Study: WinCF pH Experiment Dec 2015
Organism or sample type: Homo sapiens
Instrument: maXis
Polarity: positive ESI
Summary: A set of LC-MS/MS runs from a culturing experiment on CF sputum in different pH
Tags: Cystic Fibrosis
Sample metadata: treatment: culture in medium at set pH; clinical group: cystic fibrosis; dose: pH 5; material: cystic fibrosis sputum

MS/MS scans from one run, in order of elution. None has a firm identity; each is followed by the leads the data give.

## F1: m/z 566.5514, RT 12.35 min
109.098: 38 / 236.237: 53 C16H30N+ / 252.268: 238 C17H34N+ / 264.267: 999 C18H34N+ / 265.271: 239 / 281.294: 37 / 282.278: 381 C18H36NO+ / 283.281: 64 / 284.293: 90 C18H38NO+ / 292.291: 41 / 307.307: 78 / 308.293: 141 C20H38NO+ / 309.299: 61 / 311.294: 494 C20H39O2+ / 325.321: 56 / 326.323: 67 / 452.485: 51 / 464.531: 33
Interpretation: Tentatively the lipid Cer 36:1;O2 (C36H71NO3, [M+H]+). Estimated probability 0.60.

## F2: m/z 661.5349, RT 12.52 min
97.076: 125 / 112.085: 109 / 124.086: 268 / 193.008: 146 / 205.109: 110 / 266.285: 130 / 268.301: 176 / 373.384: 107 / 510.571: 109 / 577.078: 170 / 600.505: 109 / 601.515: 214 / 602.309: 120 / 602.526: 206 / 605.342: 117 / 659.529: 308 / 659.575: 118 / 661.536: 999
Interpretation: Neutral losses: C2H4O2 to 601.515. By mass alone: 97.076 C5H9N2+.

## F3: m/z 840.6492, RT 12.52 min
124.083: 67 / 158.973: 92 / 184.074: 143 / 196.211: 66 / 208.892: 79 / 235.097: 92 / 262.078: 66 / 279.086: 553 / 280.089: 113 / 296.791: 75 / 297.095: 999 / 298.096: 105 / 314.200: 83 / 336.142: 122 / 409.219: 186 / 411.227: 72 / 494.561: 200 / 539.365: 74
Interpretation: No confident match or formula.

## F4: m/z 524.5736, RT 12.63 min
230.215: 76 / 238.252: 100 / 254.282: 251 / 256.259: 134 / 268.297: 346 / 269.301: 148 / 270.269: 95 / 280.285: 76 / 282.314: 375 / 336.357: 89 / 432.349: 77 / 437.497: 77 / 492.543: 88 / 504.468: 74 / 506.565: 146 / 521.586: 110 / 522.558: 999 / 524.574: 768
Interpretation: Best ion formula, uncertain: C35H74NO+.

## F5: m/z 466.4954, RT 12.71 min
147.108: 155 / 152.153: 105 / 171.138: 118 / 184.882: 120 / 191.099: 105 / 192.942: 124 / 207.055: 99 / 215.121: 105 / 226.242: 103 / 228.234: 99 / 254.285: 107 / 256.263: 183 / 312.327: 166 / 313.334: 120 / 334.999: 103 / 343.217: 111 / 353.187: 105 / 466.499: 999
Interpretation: Best ion formula, uncertain: C31H64NO+.

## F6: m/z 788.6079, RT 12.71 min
106.853: 41 / 116.083: 38 / 184.071: 999 C5H15NO4P+ / 185.074: 65 / 186.077: 45 / 323.299: 37 / 453.208: 39 / 494.568: 62 C34H72N+ / 495.568: 37 / 510.551: 42 / 605.550: 91 C39H73O4+ (loss of C5H14NO4P) / 605.636: 38 / 726.501: 43 / 731.500: 47 / 784.619: 41 / 786.585: 117 / 786.680: 47 / 788.610: 152 C44H87NO8P+ precursor
Interpretation: Ion C44H87NO8P+, likely [M+H]+ of C44H86NO8P; structure open. Class: Glycerophospholipids. Estimated probability 0.81.

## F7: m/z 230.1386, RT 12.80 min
98.064: 124 / 107.062: 374 / 130.050: 165 / 131.058: 108 / 136.110: 131 C9H14N+ (loss of C3H2N4) / 137.100: 169 / 147.103: 147 C10H13N+• / 148.086: 999 C8H10N3+ (loss of C4H6N2) / 149.069: 469 C6H7N5+• / 153.047: 271 / 154.072: 140 / 170.100: 140 / 172.086: 262 C10H10N3+ (loss of C2H6N2) / 176.102: 110 / 187.111: 153 C11H13N3+• / 188.105: 120 C10H12N4+• / 190.122: 133 C10H14N4+• / 201.112: 122 C11H13N4+ (loss of CH3N)
Interpretation: Best ion formula, uncertain: C12H16N5+. This spectrum alone may not be enough to confirm it. Estimated probability 0.62.

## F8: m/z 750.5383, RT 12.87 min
120.965: 95 / 164.007: 236 / 181.049: 174 C9H9O4+ / 184.072: 617 C5H15NO4P+ / 203.180: 92 C15H23+ / 235.057: 99 / 253.069: 619 / 271.081: 265 / 307.300: 191 C21H39O+ / 361.272: 999 C23H37O3+ / 362.274: 204 / 392.294: 151 C27H38NO+ / 605.548: 103 C39H73O4+ (loss of C4H4NO3P) / 606.555: 169 / 611.534: 92 / 617.504: 93 C39H70O3P+ (loss of C4H7NO4) / 707.496: 134 C41H72O7P+ (loss of C2H5N) / 750.532: 164 C43H77NO7P+ precursor
Interpretation: Best ion formula, uncertain: C43H77NO7P+. Class: Glycerophospholipids. Estimated probability 0.75.

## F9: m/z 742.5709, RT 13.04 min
124.048: 35 / 142.022: 32 / 164.008: 31 / 179.985: 36 / 184.072: 999 C5H15NO4P+ / 196.075: 33 / 236.085: 30 / 306.280: 47 C20H36NO+ / 369.053: 29 / 464.360: 29 / 490.942: 37 / 537.521: 36 / 603.534: 156 C39H71O4+ (loss of C3H10NO3P) / 604.536: 80 / 605.557: 61 C36H78O4P+ (loss of C6H3NO3) / 683.496: 123 C39H72O7P+ (loss of C3H9N) / 740.557: 52 / 742.570: 93 C42H81NO7P+ precursor
Interpretation: Ion C42H81NO7P+, likely [M+H]+ of C42H80NO7P; structure open. Class: Glycerophospholipids. Estimated probability 0.82.

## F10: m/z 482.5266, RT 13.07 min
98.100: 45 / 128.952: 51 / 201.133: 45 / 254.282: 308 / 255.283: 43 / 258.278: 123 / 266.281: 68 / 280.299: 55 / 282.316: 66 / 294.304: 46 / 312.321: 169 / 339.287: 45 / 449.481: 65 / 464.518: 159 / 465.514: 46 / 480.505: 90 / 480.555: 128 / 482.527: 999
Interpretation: Neutral losses: H2O to 464.518.

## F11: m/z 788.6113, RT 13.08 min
124.087: 23 / 146.977: 35 / 184.072: 999 C5H15NO4P+ / 185.076: 117 / 604.533: 25 / 605.545: 109 C39H73O4+ (loss of C5H14NO4P) / 606.552: 35 / 726.507: 22 / 731.499: 43 / 733.508: 27 / 784.566: 22 / 786.594: 47 / 786.657: 22 / 788.616: 57 C44H87NO8P+ precursor
Interpretation: Ion C44H87NO8P+, likely [M+H]+ of C44H86NO8P; structure open. Class: Glycerophospholipids. Estimated probability 0.92.

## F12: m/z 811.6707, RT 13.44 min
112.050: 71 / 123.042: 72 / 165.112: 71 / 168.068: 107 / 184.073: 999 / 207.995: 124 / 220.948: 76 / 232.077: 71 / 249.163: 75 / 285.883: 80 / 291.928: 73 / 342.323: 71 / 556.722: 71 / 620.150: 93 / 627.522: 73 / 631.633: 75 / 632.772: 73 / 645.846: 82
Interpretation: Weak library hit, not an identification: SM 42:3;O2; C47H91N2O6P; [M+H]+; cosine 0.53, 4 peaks. By mass alone: 112.050 C4H6N3O+.
